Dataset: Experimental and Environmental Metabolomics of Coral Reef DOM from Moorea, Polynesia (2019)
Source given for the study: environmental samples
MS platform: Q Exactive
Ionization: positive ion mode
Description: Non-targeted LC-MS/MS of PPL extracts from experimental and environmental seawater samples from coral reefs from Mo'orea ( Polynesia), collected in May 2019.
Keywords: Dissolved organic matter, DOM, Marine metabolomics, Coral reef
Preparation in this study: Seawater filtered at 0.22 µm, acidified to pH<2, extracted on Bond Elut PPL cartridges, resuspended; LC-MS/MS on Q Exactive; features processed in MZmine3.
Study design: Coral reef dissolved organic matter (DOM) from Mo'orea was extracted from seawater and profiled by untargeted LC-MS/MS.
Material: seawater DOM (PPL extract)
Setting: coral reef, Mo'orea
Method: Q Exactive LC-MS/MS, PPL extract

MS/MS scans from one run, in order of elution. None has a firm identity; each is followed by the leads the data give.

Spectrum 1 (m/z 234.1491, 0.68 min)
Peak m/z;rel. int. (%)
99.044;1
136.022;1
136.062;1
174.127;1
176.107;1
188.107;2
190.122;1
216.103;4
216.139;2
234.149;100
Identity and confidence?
The ion is C14H20NO2+.
Fragment ions: 99.044: C5H7O2+ (loss of C9H13N); 174.127: C12H16N+ (loss of C2H4O2); 176.107: C11H14NO+ (loss of C3H6O); 188.107: C12H14NO+ (loss of C2H6O); 190.122: C12H16NO+ (loss of C2H4O); 216.139: C14H18NO+ (loss of H2O); 234.149: precursor

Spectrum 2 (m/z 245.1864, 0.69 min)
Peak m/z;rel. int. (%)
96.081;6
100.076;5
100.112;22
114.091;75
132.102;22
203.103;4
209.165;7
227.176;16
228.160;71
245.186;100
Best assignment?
[M+H]+ of C12H24N2O3, probably N-(6-aminohexanoyl)-6-aminohexanoic acid, NCCCCCC(=O)NCCCCCC(=O)O. Class: Fatty Acyls.
Candidates for C12H24N2O3 [M+H]+, with the chance of each: N-(6-aminohexanoyl)-6-aminohexanoic acid, NCCCCCC(=O)NCCCCCC(=O)O (0.73); other (0.27)
Fragment ions: 96.081: C6H10N+ (loss of C6H15NO3); 100.076: C5H10NO+ (loss of C7H15NO2); 100.112: C6H14N+ (loss of C6H11NO3); 114.091: C6H12NO+ (loss of C6H13NO2); 132.102: C6H14NO2+ (loss of C6H11NO); 209.165: C12H21N2O+ (loss of 2 H2O); 227.176: C12H23N2O2+ (loss of H2O); 228.160: C12H22NO3+ (loss of NH3); 245.186: precursor

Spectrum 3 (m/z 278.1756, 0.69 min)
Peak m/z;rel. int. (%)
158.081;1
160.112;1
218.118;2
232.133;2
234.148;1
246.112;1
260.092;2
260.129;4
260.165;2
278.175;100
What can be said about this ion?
Ion formula probably C16H24NO3+.
Fragment ions: 158.081: C7H12NO3+ (loss of C9H12); 160.112: C11H14N+ (loss of C5H10O3); 218.118: C13H16NO2+ (loss of C3H8O); 232.133: C14H18NO2+ (loss of C2H6O); 260.165: C16H22NO2+ (loss of H2O); 278.175: precursor

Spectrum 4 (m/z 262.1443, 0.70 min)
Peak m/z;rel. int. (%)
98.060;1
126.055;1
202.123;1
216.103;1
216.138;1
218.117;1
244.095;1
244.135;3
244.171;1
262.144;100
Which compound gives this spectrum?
Ion formula probably C15H20NO3+.
Fragment ions: 98.060: C5H8NO+ (loss of C10H12O2); 126.055: C6H8NO2+ (loss of C9H12O); 202.123: C13H16NO+ (loss of C2H4O2); 216.103: C13H14NO2+ (loss of C2H6O); 216.138: C14H18NO+ (loss of CH2O2); 218.117: C13H16NO2+ (loss of C2H4O); 262.144: precursor

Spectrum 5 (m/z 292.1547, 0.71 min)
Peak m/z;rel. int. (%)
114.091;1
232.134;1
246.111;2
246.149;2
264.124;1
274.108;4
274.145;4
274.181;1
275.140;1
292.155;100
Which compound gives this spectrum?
The ion is C16H22NO4+.
Fragment ions: 114.091: C6H12NO+ (loss of C10H10O3); 232.134: C14H18NO2+ (loss of C2H4O2); 246.149: C15H20NO2+ (loss of CH2O2); 264.124: C14H18NO4+ (loss of C2H4); 274.145: C16H20NO3+ (loss of H2O); 292.155: precursor

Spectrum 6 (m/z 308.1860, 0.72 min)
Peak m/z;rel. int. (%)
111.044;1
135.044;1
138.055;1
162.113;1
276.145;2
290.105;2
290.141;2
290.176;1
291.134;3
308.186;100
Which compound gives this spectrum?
The ion is C17H26NO4+. A better scan would help confirm this.
Fragment ions: 111.044: C6H7O2+ (loss of C11H19NO2); 135.044: C8H7O2+ (loss of C9H19NO2); 138.055: C7H8NO2+ (loss of C10H18O2); 162.113: C7H16NO3+ (loss of C10H10O); 290.176: C17H24NO3+ (loss of H2O); 308.186: precursor

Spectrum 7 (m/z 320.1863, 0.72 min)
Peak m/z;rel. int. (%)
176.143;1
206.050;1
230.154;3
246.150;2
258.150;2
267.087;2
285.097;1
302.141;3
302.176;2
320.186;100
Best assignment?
Ion formula probably C18H26NO4+. A better scan would help confirm this.
Fragment ions: 176.143: C12H18N+ (loss of C6H8O4); 230.154: C15H20NO+ (loss of C3H6O3); 246.150: C15H20NO2+ (loss of C3H6O2); 258.150: C16H20NO2+ (loss of C2H6O2); 302.176: C18H24NO3+ (loss of H2O); 320.186: precursor

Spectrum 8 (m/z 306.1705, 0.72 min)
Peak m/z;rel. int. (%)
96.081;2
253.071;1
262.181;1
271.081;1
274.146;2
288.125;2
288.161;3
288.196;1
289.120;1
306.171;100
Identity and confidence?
The ion is C17H24NO4+. A better scan would help confirm this.
Fragment ions: 96.081: C6H10N+; 262.181: C16H24NO2+ (loss of CO2); 288.161: C17H22NO3+ (loss of H2O); 306.171: precursor

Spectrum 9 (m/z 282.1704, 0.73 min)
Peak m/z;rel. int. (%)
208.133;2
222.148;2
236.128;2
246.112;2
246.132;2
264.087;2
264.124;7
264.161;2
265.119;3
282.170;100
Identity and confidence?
The ion is C15H24NO4+.

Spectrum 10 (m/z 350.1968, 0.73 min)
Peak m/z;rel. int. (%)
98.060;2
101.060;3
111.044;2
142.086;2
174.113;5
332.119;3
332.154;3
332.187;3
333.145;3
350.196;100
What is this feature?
Ion C19H28NO5+, likely [M+H]+ of C19H27NO5; structure open. A better scan would help confirm this.
Fragment ions: 98.060: C5H8NO+; 101.060: C5H9O2+; 111.044: C6H7O2+; 142.086: C7H12NO2+; 174.113: C8H16NO3+ (loss of C11H12O2); 332.187: C19H26NO4+ (loss of H2O); 350.196: precursor

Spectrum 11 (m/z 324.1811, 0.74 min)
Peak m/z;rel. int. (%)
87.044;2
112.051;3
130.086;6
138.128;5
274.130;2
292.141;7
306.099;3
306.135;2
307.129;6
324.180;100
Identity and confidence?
Ion formula probably C17H26NO5+. A better scan would help confirm this.
Fragment ions: 87.044: C4H7O2+; 324.180: precursor

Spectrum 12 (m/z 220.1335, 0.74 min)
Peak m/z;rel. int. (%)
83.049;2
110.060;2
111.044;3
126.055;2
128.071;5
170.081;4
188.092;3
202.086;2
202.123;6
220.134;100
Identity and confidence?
Ion C13H18NO2+, likely [M+H]+ of C13H17NO2; structure open.
Fragment ions: 83.049: C5H7O+ (loss of C8H11NO); 110.060: C6H8NO+ (loss of C7H10O); 111.044: C6H7O2+ (loss of C7H11N); 126.055: C6H8NO2+ (loss of C7H10); 128.071: C6H10NO2+ (loss of C7H8); 202.123: C13H16NO+ (loss of H2O); 220.134: precursor

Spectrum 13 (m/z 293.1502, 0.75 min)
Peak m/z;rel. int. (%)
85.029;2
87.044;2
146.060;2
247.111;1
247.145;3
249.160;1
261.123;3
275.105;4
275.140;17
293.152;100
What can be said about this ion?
Neutral losses: H2O to 275.140, CH4O to 261.123, CH2O2 to 247.145. Fragments with one fitting formula: 87.044 C4H7O2+, 85.029 C4H5O2+.

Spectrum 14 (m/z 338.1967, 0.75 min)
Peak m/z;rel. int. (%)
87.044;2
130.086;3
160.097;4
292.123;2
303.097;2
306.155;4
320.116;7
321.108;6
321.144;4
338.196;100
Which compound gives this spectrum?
Ion formula probably C18H28NO5+. A better scan would help confirm this.
Candidates for C18H27NO5 [M+H]+, with the chance of each: Propanidid, CCCOC(=O)Cc1ccc(OCC(=O)N(CC)CC)c(OC)c1 (0.17); other (0.83)
Fragment ions: 87.044: C4H7O2+; 130.086: C6H12NO2+; 160.097: C7H14NO3+ (loss of C11H14O2); 338.196: precursor

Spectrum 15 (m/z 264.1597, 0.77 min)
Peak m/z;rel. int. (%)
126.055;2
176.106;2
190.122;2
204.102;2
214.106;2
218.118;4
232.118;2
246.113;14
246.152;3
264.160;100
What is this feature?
The ion is C15H22NO3+.

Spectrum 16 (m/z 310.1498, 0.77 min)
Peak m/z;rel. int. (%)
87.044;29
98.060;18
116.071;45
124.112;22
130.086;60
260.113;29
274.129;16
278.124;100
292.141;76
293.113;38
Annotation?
Ion C12H24NO8+, likely [M+H]+ of C12H23NO8; structure open.
Fragment ions: 87.044: C4H7O2+; 98.060: C5H8NO+; 116.071: C5H10NO2+ (loss of C7H14O6); 124.112: C8H14N+ (loss of C4H10O8); 130.086: C6H12NO2+ (loss of C6H12O6); 260.113: C11H18NO6+ (loss of CH6O2); 274.129: C12H20NO6+ (loss of 2 H2O); 278.124: C11H20NO7+ (loss of CH4O)

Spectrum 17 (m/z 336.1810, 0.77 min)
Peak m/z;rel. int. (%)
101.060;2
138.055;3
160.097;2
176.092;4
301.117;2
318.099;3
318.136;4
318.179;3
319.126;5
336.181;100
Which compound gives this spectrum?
Ion C18H26NO5+, likely [M+H]+ of C18H25NO5; structure open. A better scan would help confirm this.
Fragment ions: 101.060: C5H9O2+; 138.055: C7H8NO2+ (loss of C11H18O3); 160.097: C7H14NO3+ (loss of C11H12O2); 176.092: C7H14NO4+ (loss of C11H12O); 336.181: precursor

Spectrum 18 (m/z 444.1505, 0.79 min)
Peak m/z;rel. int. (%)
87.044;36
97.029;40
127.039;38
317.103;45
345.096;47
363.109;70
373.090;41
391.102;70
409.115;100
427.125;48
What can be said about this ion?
Ion C19H26NO11+, likely [M+NH4]+ of C19H22O11; structure open.
Fragment ions: 87.044: C4H7O2+; 97.029: C5H5O2+; 127.039: C6H7O3+; 317.103: C17H17O6+ (loss of C2H9NO5); 345.096: C18H17O7+ (loss of CH9NO4); 363.109: C18H19O8+ (loss of CH7NO3); 391.102: C19H19O9+ (loss of 2 H2O + NH3)

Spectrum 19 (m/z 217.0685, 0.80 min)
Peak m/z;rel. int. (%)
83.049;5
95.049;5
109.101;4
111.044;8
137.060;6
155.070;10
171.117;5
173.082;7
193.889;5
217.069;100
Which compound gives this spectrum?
Ion C7H14NaO6+, likely [M+Na]+ of C7H14O6; structure open.

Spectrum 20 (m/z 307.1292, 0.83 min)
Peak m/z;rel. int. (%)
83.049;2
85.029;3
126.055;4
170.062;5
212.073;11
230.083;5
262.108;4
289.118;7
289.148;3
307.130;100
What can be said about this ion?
Ion formula probably C15H19N2O5+. A better scan would help confirm this.
Fragment ions: 83.049: C5H7O+; 85.029: C4H5O2+; 126.055: C6H8NO2+ (loss of C9H11NO3); 262.108: C14H16NO4+ (loss of CH3NO); 289.118: C15H17N2O4+ (loss of H2O); 307.130: precursor

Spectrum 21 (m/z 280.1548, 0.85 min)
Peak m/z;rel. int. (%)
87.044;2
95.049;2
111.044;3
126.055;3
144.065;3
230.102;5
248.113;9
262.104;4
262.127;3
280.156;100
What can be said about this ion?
Ion formula probably C15H22NO4+. A better scan would help confirm this.
Fragment ions: 87.044: C4H7O2+ (loss of C11H15NO2); 95.049: C6H7O+ (loss of C9H15NO3); 111.044: C6H7O2+ (loss of C9H15NO2); 126.055: C6H8NO2+ (loss of C9H14O2); 144.065: C6H10NO3+ (loss of C9H12O); 280.156: precursor

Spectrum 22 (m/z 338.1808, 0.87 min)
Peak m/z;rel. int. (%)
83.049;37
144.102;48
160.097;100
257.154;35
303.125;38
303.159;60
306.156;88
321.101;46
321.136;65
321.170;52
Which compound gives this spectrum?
Ion C14H28NO8+, likely [M+H]+ of C14H27NO8; structure open. Class: Organooxygen compounds. A better scan would help confirm this.
Fragment ions: 83.049: C5H7O+; 144.102: C7H14NO2+ (loss of C7H14O6); 160.097: C7H14NO3+ (loss of C7H14O5); 306.156: C13H24NO7+ (loss of CH4O)

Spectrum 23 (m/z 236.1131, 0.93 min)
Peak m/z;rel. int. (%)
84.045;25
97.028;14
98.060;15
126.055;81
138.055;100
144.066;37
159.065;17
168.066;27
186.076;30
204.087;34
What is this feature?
[M+H]+ of C9H17NO6; probably Methyl 2-acetamido-2-deoxy-glucopyranoside, COC1OC(CO)C(O)C(O)C1NC(C)=O or a near isomer. Class: Organooxygen compounds.
Fragment ions: 84.045: C4H6NO+ (loss of C5H12O5); 97.028: C5H5O2+ (loss of C4H13NO4); 98.060: C5H8NO+ (loss of C4H10O5); 126.055: C6H8NO2+ (loss of C3H10O4); 138.055: C7H8NO2+ (loss of C2H10O4); 144.066: C6H10NO3+ (loss of C3H8O3); 159.065: C7H11O4+ (loss of C2H7NO2); 168.066: C8H10NO3+ (loss of CH8O3); 186.076: C8H12NO4+ (loss of CH6O2); 204.087: C8H14NO5+ (loss of CH4O)

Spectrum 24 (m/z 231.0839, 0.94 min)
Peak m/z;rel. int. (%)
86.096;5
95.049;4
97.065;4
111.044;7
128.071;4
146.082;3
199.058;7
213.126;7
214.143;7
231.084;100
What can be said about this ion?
Neutral losses: CH4O to 199.058. Fragments with one fitting formula: 128.071 C6H10NO2+, 95.049 C6H7O+.

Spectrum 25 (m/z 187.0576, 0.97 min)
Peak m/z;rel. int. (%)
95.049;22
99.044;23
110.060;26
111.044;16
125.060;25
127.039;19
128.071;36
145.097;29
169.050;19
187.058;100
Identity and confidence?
The ion is C6H12NaO5+. A better scan would help confirm this.

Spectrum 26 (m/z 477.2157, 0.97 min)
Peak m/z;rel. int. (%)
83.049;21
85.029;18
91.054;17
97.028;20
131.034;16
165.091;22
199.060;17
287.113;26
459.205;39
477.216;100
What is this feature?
Neutral losses: H2O to 459.205. Fragments with one fitting formula: 165.091 C10H13O2+, 131.034 C5H7O4+, 97.028 C5H5O2+, 91.054 C7H7+, 85.029 C4H5O2+, 83.049 C5H7O+. Possible markers: 91.054 (benzyl or tropylium). Ranked ion formulas (unconfirmed): C22H37O9S+ 0.35.

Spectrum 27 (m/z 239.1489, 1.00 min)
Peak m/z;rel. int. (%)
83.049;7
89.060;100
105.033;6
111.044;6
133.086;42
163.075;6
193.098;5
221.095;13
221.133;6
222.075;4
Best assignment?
Fragments with one fitting formula: 133.086 C6H13O3+, 89.060 C4H9O2+. Possible markers: 133.086 (polyethylene glycol unit), 89.060 (polyethylene glycol unit). Ranked ion formulas (unconfirmed): C10H23O6+ 0.39. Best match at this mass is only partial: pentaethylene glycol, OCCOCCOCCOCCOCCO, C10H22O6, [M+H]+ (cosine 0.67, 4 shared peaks).

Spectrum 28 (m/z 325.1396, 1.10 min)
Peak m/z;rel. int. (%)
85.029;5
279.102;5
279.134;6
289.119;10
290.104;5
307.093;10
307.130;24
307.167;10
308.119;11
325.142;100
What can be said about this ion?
Neutral losses: 2 H2O to 289.119, CH2O2 to 279.134. Fragments with one fitting formula: 85.029 C4H5O2+.

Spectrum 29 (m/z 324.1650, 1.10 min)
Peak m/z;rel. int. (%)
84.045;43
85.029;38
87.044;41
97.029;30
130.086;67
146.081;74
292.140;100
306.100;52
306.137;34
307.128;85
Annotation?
Ion C13H26NO8+, likely [M+H]+ of C13H25NO8; structure open.
Fragment ions: 84.045: C4H6NO+; 85.029: C4H5O2+; 87.044: C4H7O2+; 97.029: C5H5O2+; 130.086: C6H12NO2+ (loss of C7H14O6); 146.081: C6H12NO3+ (loss of C7H14O5); 292.140: C12H22NO7+ (loss of CH4O)

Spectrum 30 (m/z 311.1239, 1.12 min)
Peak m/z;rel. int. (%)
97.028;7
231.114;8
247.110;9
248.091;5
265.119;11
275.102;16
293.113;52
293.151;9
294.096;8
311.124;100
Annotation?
Ion C14H19N2O6+, likely [M+H]+ of C14H18N2O6; structure open.
Fragment ions: 97.028: C5H5O2+; 231.114: C13H15N2O2+ (loss of CH4O4); 265.119: C13H17N2O4+ (loss of CH2O2); 275.102: C14H15N2O4+ (loss of 2 H2O); 293.113: C14H17N2O5+ (loss of H2O); 311.124: precursor

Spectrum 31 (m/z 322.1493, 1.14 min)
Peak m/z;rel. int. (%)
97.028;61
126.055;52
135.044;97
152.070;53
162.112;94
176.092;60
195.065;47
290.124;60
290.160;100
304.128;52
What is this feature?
Ion C13H24NO8+, likely [M+H]+ of C13H23NO8; structure open.
Fragment ions: 97.028: C5H5O2+; 126.055: C6H8NO2+ (loss of C7H16O6); 135.044: C8H7O2+ (loss of C5H17NO6); 152.070: C8H10NO2+ (loss of C5H14O6); 162.112: C7H16NO3+ (loss of C6H8O5); 176.092: C7H14NO4+ (loss of C6H10O4); 195.065: C10H11O4+ (loss of C3H13NO4); 290.124: C12H20NO7+ (loss of CH4O)

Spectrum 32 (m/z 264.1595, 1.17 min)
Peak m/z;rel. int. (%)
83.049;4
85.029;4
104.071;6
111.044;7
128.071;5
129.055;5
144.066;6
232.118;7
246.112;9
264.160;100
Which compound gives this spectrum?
The ion is C15H22NO3+.
Fragment ions: 83.049: C5H7O+ (loss of C10H15NO2); 85.029: C4H5O2+ (loss of C11H17NO); 104.071: C4H10NO2+ (loss of C11H12O); 111.044: C6H7O2+ (loss of C9H15NO); 128.071: C6H10NO2+ (loss of C9H12O); 129.055: C6H9O3+ (loss of C9H13N); 144.066: C6H10NO3+ (loss of C9H12); 264.160: precursor

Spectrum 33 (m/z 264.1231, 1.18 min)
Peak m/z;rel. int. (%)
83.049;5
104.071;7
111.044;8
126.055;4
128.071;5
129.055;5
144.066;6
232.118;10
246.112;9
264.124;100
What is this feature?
The ion is C14H18NO4+.
Fragment ions: 83.049: C5H7O+ (loss of C9H11NO3); 104.071: C4H10NO2+ (loss of C10H8O2); 111.044: C6H7O2+ (loss of C8H11NO2); 126.055: C6H8NO2+ (loss of C8H10O2); 128.071: C6H10NO2+ (loss of C8H8O2); 129.055: C6H9O3+ (loss of C8H9NO); 144.066: C6H10NO3+ (loss of C8H8O); 246.112: C14H16NO3+ (loss of H2O); 264.124: precursor

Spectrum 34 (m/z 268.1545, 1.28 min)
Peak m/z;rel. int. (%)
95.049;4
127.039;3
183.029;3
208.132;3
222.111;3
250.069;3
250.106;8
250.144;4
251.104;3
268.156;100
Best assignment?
Ion C14H22NO4+, likely [M+H]+ of C14H21NO4; structure open.
